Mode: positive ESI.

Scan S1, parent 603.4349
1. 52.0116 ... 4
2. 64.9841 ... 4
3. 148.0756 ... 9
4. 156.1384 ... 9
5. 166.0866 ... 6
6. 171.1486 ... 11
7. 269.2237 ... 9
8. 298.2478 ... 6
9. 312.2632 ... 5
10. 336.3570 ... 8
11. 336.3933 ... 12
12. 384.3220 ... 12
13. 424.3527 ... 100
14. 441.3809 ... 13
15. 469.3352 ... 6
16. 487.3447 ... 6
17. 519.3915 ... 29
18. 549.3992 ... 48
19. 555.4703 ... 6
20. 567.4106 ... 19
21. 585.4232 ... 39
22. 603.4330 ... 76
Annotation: Precursor loses H2O to 585.4232, C6H10O5 to 441.3809. Fragments with one fitting formula: 156.1384 C9H18NO+. Retention time: 308 s.

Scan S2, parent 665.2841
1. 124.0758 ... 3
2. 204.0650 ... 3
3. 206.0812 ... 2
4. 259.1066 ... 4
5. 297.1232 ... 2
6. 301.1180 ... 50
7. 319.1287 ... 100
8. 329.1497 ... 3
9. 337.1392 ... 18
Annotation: Best ion formula, uncertain: C33H45O14+. Another ion of the same compound would help confirm this. Some main peaks are unassigned, so the spectrum may be mixed. Retention time: 308 s.

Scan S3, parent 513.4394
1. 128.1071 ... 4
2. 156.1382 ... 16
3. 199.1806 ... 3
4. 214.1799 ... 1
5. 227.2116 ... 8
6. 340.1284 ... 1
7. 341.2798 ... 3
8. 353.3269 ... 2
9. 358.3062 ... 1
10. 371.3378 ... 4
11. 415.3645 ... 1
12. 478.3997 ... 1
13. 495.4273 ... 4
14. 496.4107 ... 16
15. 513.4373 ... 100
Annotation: Candidate ion formulas, none certain: C28H57N4O4+ (97% of fragment height). If right, neutral C28H56N4O4, [M+H]+. Assuming C28H57N4O4+: peaks explained: 496.4107 C28H54N3O4+, 495.4273 C28H55N4O3+, 371.3378 C20H43N4O2+, 358.3062 C19H40N3O3+, 353.3269 C20H41N4O+, 341.2798 C19H37N2O3+, 227.2116 C13H27N2O+, 214.1799 C12H24NO2+, 199.1806 C11H23N2O+, 156.1382 C9H18NO+, 128.1071 C7H14NO+. Retention time: 309 s.

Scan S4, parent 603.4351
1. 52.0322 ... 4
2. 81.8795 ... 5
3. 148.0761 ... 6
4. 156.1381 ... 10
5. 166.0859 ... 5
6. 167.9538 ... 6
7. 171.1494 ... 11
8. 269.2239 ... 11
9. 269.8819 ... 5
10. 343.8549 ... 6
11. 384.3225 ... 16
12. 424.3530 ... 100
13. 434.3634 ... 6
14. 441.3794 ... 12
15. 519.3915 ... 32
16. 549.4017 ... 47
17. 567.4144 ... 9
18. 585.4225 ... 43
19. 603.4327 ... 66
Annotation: Precursor loses 3 H2O to 549.4017. Fragments with one fitting formula: 171.1494 C9H19N2O+. Retention time: 309 s.

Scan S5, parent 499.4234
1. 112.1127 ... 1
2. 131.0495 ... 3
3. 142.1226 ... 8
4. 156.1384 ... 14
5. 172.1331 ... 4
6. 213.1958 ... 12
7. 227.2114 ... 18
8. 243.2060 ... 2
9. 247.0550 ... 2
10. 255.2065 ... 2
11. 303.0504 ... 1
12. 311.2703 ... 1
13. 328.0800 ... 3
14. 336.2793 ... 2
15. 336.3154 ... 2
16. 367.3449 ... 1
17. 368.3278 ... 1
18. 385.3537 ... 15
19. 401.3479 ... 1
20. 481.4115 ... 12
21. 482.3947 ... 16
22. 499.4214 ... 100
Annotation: Likely formula C27H54N4O4 ([M+H]+, ion C27H55N4O4+). Retention time: 309 s.
Peak assignments: m/z 499.4214 C27H55N4O4+ (precursor) | m/z 482.3947 C27H52N3O4+ (NH3 lost) | m/z 481.4115 C27H53N4O3+ (H2O lost) | m/z 401.3479 C21H45N4O3+ (C6H10O lost) | m/z 385.3537 C21H45N4O2+ | m/z 368.3278 C21H42N3O2+ | m/z 311.2703 C18H35N2O2+ | m/z 255.2065 C14H27N2O2+ | m/z 243.2060 C13H27N2O2+ | m/z 227.2114 C13H27N2O+ | m/z 213.1958 C12H25N2O+ | m/z 172.1331 C9H18NO2+ | m/z 156.1384 C9H18NO+ | m/z 142.1226 C8H16NO+ | m/z 131.0495 C9H7O+ | m/z 112.1127 C7H14N+

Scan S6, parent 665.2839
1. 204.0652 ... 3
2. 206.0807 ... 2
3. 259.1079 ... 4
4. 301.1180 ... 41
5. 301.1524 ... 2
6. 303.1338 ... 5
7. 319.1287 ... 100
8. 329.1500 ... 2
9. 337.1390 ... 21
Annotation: Best ion formula, uncertain: C33H45O14+. Another ion of the same compound would help confirm this. Some main peaks are unassigned, so the spectrum may be mixed. Retention time: 310 s.

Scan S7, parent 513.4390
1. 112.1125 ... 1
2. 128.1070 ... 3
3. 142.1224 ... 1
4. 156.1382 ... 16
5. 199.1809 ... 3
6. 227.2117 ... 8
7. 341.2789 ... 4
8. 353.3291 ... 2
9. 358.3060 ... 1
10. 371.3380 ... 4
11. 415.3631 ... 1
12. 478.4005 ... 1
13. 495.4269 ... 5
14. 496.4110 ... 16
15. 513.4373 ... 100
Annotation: Candidate ion formulas, none certain: C28H57N4O4+ (100% of fragment height). If right, neutral C28H56N4O4, [M+H]+. Assuming C28H57N4O4+: peaks explained: 496.4110 C28H54N3O4+, 495.4269 C28H55N4O3+, 371.3380 C20H43N4O2+, 358.3060 C19H40N3O3+, 341.2789 C19H37N2O3+, 227.2117 C13H27N2O+, 199.1809 C11H23N2O+, 156.1382 C9H18NO+, 128.1070 C7H14NO+. Retention time: 310 s.

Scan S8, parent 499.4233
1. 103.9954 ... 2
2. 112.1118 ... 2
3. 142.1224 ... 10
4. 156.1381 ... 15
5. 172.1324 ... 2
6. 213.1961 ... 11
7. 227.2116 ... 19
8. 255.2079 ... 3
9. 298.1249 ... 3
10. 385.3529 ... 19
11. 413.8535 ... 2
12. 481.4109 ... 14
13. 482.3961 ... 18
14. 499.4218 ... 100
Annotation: Likely formula C27H54N4O4 ([M+H]+, ion C27H55N4O4+). Retention time: 312 s.
Peak assignments: m/z 499.4218 C27H55N4O4+ (precursor) | m/z 482.3961 C27H52N3O4+ (NH3 lost) | m/z 481.4109 C27H53N4O3+ (H2O lost) | m/z 385.3529 C21H45N4O2+ | m/z 255.2079 C14H27N2O2+ | m/z 227.2116 C13H27N2O+ | m/z 213.1961 C12H25N2O+ | m/z 156.1381 C9H18NO+ | m/z 142.1224 C8H16NO+ | m/z 112.1118 C7H14N+

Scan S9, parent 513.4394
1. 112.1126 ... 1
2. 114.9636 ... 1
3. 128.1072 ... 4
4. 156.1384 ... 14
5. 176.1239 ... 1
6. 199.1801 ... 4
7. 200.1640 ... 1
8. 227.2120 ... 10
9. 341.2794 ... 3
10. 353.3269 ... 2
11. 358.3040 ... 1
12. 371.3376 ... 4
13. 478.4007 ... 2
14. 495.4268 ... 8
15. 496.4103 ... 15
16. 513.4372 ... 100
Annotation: Candidate ion formulas, none certain: C28H57N4O4+ (91% of fragment height). If right, neutral C28H56N4O4, [M+H]+. Assuming C28H57N4O4+: fragments: 496.4103 C28H54N3O4+, 495.4268 C28H55N4O3+, 478.4007 C28H52N3O3+, 371.3376 C20H43N4O2+, 353.3269 C20H41N4O+, 341.2794 C19H37N2O3+, 227.2120 C13H27N2O+, 200.1640 C11H22NO2+, 199.1801 C11H23N2O+, 156.1384 C9H18NO+, 128.1072 C7H14NO+, 112.1126 C7H14N+. Retention time: 313 s.

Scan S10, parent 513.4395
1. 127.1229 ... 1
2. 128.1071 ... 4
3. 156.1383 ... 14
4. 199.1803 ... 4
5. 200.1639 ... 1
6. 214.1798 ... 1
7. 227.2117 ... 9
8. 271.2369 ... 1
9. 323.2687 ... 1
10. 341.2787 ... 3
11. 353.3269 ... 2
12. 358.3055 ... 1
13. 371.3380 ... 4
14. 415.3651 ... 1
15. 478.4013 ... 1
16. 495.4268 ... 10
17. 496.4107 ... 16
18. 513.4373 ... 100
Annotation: Candidate ion formulas, none certain: C28H57N4O4+ (100% of fragment height). If right, neutral C28H56N4O4, [M+H]+. Assuming C28H57N4O4+: fragment formulas: 496.4107 C28H54N3O4+, 495.4268 C28H55N4O3+, 478.4013 C28H52N3O3+, 415.3651 C22H47N4O3+, 371.3380 C20H43N4O2+, 358.3055 C19H40N3O3+, 353.3269 C20H41N4O+, 341.2787 C19H37N2O3+, 271.2369 C15H31N2O2+, 227.2117 C13H27N2O+, 200.1639 C11H22NO2+, 199.1803 C11H23N2O+, 156.1383 C9H18NO+, 128.1071 C7H14NO+. Retention time: 314 s.

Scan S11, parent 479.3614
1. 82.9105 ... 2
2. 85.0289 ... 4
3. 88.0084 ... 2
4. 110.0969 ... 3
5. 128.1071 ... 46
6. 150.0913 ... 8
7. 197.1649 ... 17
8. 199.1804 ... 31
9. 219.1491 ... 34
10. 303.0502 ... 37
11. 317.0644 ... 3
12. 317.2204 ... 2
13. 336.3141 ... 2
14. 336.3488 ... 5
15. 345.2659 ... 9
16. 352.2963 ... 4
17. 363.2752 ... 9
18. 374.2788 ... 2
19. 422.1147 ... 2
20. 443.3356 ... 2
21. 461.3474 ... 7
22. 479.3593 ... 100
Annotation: Fragments with one fitting formula: 128.1071 C7H14NO+, 110.0969 C7H12N+, 85.0289 C4H5O2+. Retention time: 314 s.

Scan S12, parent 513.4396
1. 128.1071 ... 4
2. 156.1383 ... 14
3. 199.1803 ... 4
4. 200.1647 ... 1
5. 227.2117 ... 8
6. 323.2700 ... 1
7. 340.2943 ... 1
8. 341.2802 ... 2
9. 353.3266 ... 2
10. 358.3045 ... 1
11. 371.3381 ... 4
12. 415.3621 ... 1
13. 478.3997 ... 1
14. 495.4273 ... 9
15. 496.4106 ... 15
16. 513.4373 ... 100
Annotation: Candidate ion formulas, none certain: C28H57N4O4+ (91% of fragment height). If right, neutral C28H56N4O4, [M+H]+. Assuming C28H57N4O4+: fragment formulas: 496.4106 C28H54N3O4+, 495.4273 C28H55N4O3+, 478.3997 C28H52N3O3+, 371.3381 C20H43N4O2+, 353.3266 C20H41N4O+, 341.2802 C19H37N2O3+, 323.2700 C19H35N2O2+, 227.2117 C13H27N2O+, 200.1647 C11H22NO2+, 199.1803 C11H23N2O+, 156.1383 C9H18NO+, 128.1071 C7H14NO+. Retention time: 314 s.

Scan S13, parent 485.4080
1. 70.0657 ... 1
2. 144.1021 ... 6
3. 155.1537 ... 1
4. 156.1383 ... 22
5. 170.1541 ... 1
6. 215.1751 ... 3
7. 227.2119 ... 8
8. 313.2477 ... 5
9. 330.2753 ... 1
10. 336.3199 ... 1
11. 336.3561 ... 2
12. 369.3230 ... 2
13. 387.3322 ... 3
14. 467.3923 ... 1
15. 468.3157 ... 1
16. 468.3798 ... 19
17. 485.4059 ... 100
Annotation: Likely formula C26H52N4O4 ([M+H]+, ion C26H53N4O4+). Class: Fatty Acyls. Retention time: 315 s.
Peak assignments: m/z 485.4059 C26H53N4O4+ (precursor) | m/z 468.3798 C26H50N3O4+ (NH3 lost) | m/z 387.3322 C20H43N4O3+ (C6H10O lost) | m/z 369.3230 C20H41N4O2+ | m/z 330.2753 C17H36N3O3+ | m/z 313.2477 C17H33N2O3+ | m/z 227.2119 C13H27N2O+ | m/z 215.1751 C11H23N2O2+ | m/z 170.1541 C10H20NO+ | m/z 156.1383 C9H18NO+ | m/z 155.1537 C9H19N2+ | m/z 144.1021 C7H14NO2+

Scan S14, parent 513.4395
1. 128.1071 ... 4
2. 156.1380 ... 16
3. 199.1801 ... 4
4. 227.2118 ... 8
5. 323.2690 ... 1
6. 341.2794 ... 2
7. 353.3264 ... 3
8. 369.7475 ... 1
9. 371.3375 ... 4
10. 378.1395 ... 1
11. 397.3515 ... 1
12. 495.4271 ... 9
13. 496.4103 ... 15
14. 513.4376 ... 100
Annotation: Fragments with one fitting formula: 128.1071 C7H14NO+. Candidate ion formulas, none certain: C28H57N4O4+ (88% of fragment height). Retention time: 315 s.

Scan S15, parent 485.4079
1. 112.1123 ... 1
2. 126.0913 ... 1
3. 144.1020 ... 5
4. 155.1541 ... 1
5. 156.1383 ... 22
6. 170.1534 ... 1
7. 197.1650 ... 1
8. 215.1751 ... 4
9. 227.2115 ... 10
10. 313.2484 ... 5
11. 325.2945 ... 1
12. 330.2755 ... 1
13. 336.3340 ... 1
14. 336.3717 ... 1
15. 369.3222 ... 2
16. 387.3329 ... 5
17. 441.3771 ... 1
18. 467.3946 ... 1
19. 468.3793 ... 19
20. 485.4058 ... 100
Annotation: Likely formula C26H52N4O4 ([M+H]+, ion C26H53N4O4+). Retention time: 316 s.
Peak assignments: m/z 485.4058 C26H53N4O4+ (precursor) | m/z 468.3793 C26H50N3O4+ (NH3 lost) | m/z 467.3946 C26H51N4O3+ (H2O lost) | m/z 387.3329 C20H43N4O3+ (C6H10O lost) | m/z 369.3222 C20H41N4O2+ | m/z 330.2755 C17H36N3O3+ | m/z 313.2484 C17H33N2O3+ | m/z 227.2115 C13H27N2O+ | m/z 215.1751 C11H23N2O2+ | m/z 170.1534 C10H20NO+ | m/z 156.1383 C9H18NO+ | m/z 144.1020 C7H14NO2+

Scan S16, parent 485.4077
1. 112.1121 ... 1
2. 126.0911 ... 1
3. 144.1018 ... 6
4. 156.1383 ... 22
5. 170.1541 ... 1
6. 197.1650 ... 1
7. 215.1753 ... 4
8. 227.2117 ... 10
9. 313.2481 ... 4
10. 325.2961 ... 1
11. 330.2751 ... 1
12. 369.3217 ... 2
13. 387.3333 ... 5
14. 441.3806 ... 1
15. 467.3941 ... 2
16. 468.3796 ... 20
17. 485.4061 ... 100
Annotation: Likely formula C26H52N4O4 ([M+H]+, ion C26H53N4O4+). Retention time: 316 s.
Peak assignments: m/z 485.4061 C26H53N4O4+ (precursor) | m/z 468.3796 C26H50N3O4+ (NH3 lost) | m/z 467.3941 C26H51N4O3+ (H2O lost) | m/z 441.3806 C24H49N4O3+ (C2H4O lost) | m/z 387.3333 C20H43N4O3+ (C6H10O lost) | m/z 369.3217 C20H41N4O2+ | m/z 330.2751 C17H36N3O3+ | m/z 313.2481 C17H33N2O3+ | m/z 227.2117 C13H27N2O+ | m/z 215.1753 C11H23N2O2+ | m/z 170.1541 C10H20NO+ | m/z 156.1383 C9H18NO+ | m/z 144.1018 C7H14NO2+ | m/z 112.1121 C7H14N+

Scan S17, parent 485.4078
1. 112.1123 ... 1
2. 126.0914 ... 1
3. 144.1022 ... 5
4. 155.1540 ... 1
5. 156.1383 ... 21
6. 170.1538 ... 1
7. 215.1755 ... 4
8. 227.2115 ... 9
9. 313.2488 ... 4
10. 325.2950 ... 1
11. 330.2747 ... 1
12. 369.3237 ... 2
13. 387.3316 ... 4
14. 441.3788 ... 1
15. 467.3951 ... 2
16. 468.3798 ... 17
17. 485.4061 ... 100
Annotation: Likely formula C26H52N4O4 ([M+H]+, ion C26H53N4O4+). Retention time: 317 s.
Peak assignments: m/z 485.4061 C26H53N4O4+ (precursor) | m/z 468.3798 C26H50N3O4+ (NH3 lost) | m/z 467.3951 C26H51N4O3+ (H2O lost) | m/z 441.3788 C24H49N4O3+ (C2H4O lost) | m/z 387.3316 C20H43N4O3+ (C6H10O lost) | m/z 369.3237 C20H41N4O2+ | m/z 330.2747 C17H36N3O3+ | m/z 313.2488 C17H33N2O3+ | m/z 227.2115 C13H27N2O+ | m/z 215.1755 C11H23N2O2+ | m/z 156.1383 C9H18NO+ | m/z 144.1022 C7H14NO2+

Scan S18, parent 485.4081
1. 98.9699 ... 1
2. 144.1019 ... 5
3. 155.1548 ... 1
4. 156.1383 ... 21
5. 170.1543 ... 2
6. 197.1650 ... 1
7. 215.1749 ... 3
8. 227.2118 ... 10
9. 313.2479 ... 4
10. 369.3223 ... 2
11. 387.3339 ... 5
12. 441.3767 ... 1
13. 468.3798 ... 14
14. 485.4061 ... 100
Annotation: Likely formula C26H52N4O4 ([M+H]+, ion C26H53N4O4+). Retention time: 318 s.
Peak assignments: m/z 485.4061 C26H53N4O4+ (precursor) | m/z 468.3798 C26H50N3O4+ (NH3 lost) | m/z 387.3339 C20H43N4O3+ (C6H10O lost) | m/z 369.3223 C20H41N4O2+ | m/z 313.2479 C17H33N2O3+ | m/z 227.2118 C13H27N2O+ | m/z 215.1749 C11H23N2O2+ | m/z 170.1543 C10H20NO+ | m/z 156.1383 C9H18NO+ | m/z 155.1548 C9H19N2+ | m/z 144.1019 C7H14NO2+

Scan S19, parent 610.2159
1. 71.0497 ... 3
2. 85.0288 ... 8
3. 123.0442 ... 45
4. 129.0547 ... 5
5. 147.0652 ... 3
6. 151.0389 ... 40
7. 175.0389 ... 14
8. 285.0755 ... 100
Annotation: Fragments with one fitting formula: 123.0442 C7H7O2+, 85.0288 C4H5O2+. Candidate ion formulas, none certain: C28H36NO14+ (100% of fragment height). Retention time: 318 s.

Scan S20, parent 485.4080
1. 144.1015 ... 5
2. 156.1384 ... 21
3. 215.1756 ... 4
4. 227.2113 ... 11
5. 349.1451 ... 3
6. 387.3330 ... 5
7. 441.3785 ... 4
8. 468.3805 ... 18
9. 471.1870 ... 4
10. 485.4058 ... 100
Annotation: Likely formula C26H52N4O4 ([M+H]+, ion C26H53N4O4+). Retention time: 319 s.
Peak assignments: m/z 485.4058 C26H53N4O4+ (precursor) | m/z 468.3805 C26H50N3O4+ (NH3 lost) | m/z 441.3785 C24H49N4O3+ (C2H4O lost) | m/z 387.3330 C20H43N4O3+ (C6H10O lost) | m/z 227.2113 C13H27N2O+ | m/z 215.1756 C11H23N2O2+ | m/z 156.1384 C9H18NO+ | m/z 144.1015 C7H14NO2+

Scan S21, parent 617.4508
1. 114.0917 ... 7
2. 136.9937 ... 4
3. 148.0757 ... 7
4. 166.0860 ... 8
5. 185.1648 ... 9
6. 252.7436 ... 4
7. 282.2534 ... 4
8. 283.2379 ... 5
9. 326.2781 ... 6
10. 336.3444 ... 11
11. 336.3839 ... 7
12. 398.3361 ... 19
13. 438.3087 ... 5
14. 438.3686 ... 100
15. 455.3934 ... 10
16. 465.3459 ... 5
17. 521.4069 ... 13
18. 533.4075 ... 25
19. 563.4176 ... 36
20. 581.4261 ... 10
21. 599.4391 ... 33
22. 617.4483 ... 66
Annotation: Precursor loses H2O to 599.4391, 3 H2O to 563.4176. Fragments with one fitting formula: 114.0917 C6H12NO+. Retention time: 319 s.

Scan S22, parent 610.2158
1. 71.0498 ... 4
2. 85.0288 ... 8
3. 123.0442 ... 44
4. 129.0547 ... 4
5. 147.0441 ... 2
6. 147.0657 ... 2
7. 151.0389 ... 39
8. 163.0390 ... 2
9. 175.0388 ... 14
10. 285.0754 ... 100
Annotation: Fragments with one fitting formula: 123.0442 C7H7O2+, 85.0288 C4H5O2+. Candidate ion formulas, none certain: C28H36NO14+ (87% of fragment height). Retention time: 319 s.

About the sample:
Species: Lathyrus oleraceus
Instrument: Orbitrap Fusion
Setting: botanical garden, adult live plants
Project: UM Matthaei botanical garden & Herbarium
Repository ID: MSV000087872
